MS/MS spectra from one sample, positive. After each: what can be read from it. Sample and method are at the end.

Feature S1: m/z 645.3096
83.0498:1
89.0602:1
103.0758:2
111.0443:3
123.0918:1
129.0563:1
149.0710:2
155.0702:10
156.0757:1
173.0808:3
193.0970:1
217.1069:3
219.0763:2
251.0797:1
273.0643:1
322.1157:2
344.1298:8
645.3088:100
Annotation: C29H50NaO14+; most likely C29H50O14 as [M+Na]+. No structure assigned. This ion alone may not settle the call. Elutes at 307 s.
Annotated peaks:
- 83.0498 C5H7O+
- 89.0602 C4H9O2+
- 103.0758 C5H11O2+
- 111.0443 C6H7O2+
- 217.1069 C10H17O5+
- 645.3088 C29H50NaO14+ (precursor)

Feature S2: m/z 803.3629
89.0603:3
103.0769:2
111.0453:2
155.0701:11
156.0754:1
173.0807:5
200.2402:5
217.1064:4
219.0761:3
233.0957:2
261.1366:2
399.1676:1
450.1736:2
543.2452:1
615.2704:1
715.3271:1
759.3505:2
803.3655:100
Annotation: Small ions: 89.0603 C4H9O2+. Commonly read as 89.0603 (polyethylene glycol unit), though other structures fit. Elutes at 310 s.

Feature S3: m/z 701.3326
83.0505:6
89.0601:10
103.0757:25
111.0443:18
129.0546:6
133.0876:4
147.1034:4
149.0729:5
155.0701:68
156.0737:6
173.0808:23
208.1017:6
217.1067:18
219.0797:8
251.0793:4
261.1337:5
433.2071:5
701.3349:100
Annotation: Small ions: 103.0757 C5H11O2+, 89.0601 C4H9O2+. Elutes at 364 s.

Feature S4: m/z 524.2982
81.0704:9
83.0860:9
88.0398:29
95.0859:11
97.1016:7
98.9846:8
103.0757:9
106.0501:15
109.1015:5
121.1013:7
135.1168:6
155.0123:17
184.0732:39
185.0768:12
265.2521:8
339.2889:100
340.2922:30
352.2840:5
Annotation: Likely the lipid LPS 18:1 (C24H46NO9P, [M+H]+). Elutes at 366 s.
Annotated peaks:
- 81.0704 C6H9+
- 83.0860 C6H11+
- 88.0398 C3H6NO2+
- 95.0859 C7H11+
- 97.1016 C7H13+
- 98.9846 H4O4P+
- 103.0757 C5H11O2+
- 106.0501 C3H8NO3+
- 109.1015 C8H13+
- 121.1013 C9H13+
- 135.1168 C10H15+
- 184.0732 C5H15NO4P+
- 265.2521 C18H33O+
- 339.2889 C21H39O3+ loss of C3H8NO6P
- 352.2840 C21H38NO3+ loss of C3H9O6P

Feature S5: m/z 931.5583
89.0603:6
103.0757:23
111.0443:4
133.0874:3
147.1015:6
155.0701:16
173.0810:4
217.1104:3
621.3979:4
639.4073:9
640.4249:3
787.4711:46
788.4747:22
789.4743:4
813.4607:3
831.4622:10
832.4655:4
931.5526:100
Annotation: Small ions: 103.0757 C5H11O2+, 89.0603 C4H9O2+. Elutes at 451 s.

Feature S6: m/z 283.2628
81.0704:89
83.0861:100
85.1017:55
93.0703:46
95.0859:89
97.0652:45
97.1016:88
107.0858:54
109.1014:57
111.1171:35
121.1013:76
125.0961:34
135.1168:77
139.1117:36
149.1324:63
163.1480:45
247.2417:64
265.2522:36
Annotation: C18H35O2+; most likely C18H34O2 as [M+H]+. No structure assigned. Likely class: Fatty Acyls. Elutes at 459 s.
Annotated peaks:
- 81.0704 C6H9+
- 83.0861 C6H11+
- 85.1017 C6H13+ loss of C12H22O2
- 93.0703 C7H9+ loss of C11H26O2
- 95.0859 C7H11+ loss of C11H24O2
- 97.0652 C6H9O+ loss of C12H26O
- 97.1016 C7H13+ loss of C11H22O2
- 107.0858 C8H11+ loss of C10H24O2
- 109.1014 C8H13+ loss of C10H22O2
- 111.1171 C8H15+ loss of C10H20O2
- 121.1013 C9H13+ loss of C9H22O2
- 125.0961 C8H13O+ loss of C10H22O
- 135.1168 C10H15+ loss of C8H20O2
- 139.1117 C9H15O+ loss of C9H20O
- 149.1324 C11H17+ loss of C7H18O2
- 247.2417 C18H31+ loss of 2 H2O
- 265.2522 C18H33O+ loss of H2O

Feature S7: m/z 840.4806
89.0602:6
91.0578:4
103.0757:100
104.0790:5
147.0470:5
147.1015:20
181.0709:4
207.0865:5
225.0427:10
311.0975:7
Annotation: Small ions: 103.0757 C5H11O2+, 89.0602 C4H9O2+. Elutes at 494 s.

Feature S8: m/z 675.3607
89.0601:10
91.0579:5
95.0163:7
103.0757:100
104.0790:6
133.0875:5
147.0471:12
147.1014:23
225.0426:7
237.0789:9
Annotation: Small ions: 103.0757 C5H11O2+, 89.0601 C4H9O2+. Elutes at 511 s.

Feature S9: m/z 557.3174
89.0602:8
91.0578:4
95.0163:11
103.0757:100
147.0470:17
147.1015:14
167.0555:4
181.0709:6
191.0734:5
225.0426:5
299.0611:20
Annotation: Small ions: 103.0757 C5H11O2+, 89.0602 C4H9O2+. Elutes at 513 s.

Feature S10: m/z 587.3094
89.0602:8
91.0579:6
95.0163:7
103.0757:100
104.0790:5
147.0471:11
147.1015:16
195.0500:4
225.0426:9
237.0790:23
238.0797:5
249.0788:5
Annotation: Small ions: 103.0757 C5H11O2+, 89.0602 C4H9O2+. Elutes at 517 s.

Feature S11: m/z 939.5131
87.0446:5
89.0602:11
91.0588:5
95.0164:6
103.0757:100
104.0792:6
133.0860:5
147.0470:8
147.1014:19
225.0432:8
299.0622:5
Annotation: Small ions: 103.0757 C5H11O2+, 89.0602 C4H9O2+, 87.0446 C4H7O2+. Elutes at 637 s.

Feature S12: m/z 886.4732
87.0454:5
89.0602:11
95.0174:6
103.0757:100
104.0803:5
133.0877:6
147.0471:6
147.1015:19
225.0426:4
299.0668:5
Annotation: Small ions: 103.0757 C5H11O2+, 89.0602 C4H9O2+. Elutes at 640 s.

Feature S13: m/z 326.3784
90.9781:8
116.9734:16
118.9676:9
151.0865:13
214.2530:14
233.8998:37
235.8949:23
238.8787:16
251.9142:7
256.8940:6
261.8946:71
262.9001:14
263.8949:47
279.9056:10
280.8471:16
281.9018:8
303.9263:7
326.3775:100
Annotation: Tentative composition C22H48N+. This spectrum alone may not be enough to confirm it. Some main peaks are unassigned, so the spectrum may be mixed. Elutes at 653 s.

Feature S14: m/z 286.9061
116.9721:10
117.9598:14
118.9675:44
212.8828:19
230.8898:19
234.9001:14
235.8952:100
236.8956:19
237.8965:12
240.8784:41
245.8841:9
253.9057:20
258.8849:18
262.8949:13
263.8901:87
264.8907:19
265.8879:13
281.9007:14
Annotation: Likely inorganic or metal-containing ion. Elutes at 654 s.

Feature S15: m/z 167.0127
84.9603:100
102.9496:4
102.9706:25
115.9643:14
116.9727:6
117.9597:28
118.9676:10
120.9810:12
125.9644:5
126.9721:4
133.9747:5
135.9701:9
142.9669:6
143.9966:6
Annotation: Likely inorganic or metal-containing ion. Elutes at 658 s.

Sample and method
Organism or sample type: Homo sapiens
Acquired on: Q Exactive
Preparation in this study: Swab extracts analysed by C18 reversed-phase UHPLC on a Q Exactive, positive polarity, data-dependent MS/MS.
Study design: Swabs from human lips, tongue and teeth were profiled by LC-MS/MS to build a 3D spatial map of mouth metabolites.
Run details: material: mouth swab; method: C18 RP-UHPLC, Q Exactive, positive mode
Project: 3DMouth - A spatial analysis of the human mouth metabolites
